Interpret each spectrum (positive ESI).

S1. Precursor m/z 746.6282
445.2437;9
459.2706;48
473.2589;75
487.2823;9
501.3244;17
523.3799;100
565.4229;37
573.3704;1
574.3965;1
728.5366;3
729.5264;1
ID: Ion formula C46H84NO6+; adduct and structure open. A better scan would help confirm this. Some main peaks are unassigned, so the spectrum may be mixed. Eluted at 1519 s.

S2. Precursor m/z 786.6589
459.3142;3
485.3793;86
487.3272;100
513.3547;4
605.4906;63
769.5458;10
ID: Ion formula C49H88NO6+; adduct and structure open. A better scan would help confirm this. Eluted at 1546 s.

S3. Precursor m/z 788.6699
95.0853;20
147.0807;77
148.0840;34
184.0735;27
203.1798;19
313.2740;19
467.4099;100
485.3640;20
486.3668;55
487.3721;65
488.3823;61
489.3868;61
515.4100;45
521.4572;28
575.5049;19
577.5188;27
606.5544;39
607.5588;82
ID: Low-mass fragments fit 95.0853 C7H11+. No confident formula. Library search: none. Eluted at 1548 s.

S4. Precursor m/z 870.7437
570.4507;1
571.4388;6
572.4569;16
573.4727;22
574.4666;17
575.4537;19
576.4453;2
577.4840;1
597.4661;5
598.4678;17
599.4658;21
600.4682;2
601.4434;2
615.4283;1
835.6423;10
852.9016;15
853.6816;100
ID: Best ion formula, uncertain: C55H98NO6+. The selected precursor is its M+2 isotope peak. Eluted at 1575 s.

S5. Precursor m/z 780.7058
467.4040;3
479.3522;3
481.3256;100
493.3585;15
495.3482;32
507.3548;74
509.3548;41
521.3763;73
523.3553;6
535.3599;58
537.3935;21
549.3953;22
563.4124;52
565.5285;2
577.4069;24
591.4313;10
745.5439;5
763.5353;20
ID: Ion formula C48H94NO6+; adduct and structure open. A better scan would help confirm this. Some main peaks are unassigned, so the spectrum may be mixed. Eluted at 1608 s.

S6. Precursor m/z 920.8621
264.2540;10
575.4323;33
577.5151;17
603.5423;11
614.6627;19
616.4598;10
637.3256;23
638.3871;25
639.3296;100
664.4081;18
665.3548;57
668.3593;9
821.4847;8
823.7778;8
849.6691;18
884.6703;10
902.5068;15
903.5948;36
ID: Best ion formula, uncertain: C58H114NO6+. Some main peaks are unassigned, so the spectrum may be mixed. Eluted at 1686 s.

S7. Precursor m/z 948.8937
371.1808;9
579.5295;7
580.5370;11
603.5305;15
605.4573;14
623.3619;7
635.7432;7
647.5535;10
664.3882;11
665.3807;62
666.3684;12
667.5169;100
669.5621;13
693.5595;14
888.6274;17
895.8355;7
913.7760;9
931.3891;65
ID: Best ion formula, uncertain: C60H118NO6+. Some main peaks are unassigned, so the spectrum may be mixed. Eluted at 1718 s.

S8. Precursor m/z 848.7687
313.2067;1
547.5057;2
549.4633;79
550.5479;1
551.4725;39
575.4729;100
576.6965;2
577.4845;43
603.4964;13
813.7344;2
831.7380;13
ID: Ion formula C53H102NO6+; adduct and structure open. A better scan would help confirm this. Some main peaks are unassigned, so the spectrum may be mixed. Eluted at 1774 s.

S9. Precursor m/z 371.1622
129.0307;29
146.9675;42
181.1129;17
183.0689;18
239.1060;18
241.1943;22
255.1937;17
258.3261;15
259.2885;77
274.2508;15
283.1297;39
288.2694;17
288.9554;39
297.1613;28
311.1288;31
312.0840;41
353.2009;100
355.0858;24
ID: Losses from the precursor: C2H2O3 to 297.1613. No confident formula. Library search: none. Eluted at 1869 s.

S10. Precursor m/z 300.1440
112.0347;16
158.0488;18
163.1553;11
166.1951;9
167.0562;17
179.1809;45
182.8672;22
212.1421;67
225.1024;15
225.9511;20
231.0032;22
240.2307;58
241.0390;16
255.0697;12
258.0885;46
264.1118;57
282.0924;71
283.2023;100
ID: Low-mass fragments fit 167.0562 C6H7N4O2+, 163.1553 C6H19N4O+. No confident formula. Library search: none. Eluted at 1995 s.

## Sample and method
Organism or sample type: Homo sapiens
MS platform: LTQ Velos ETD
Clinical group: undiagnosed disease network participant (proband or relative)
Method: LC-MS/MS lipidomics positive mode
Material: blood plasma
Title: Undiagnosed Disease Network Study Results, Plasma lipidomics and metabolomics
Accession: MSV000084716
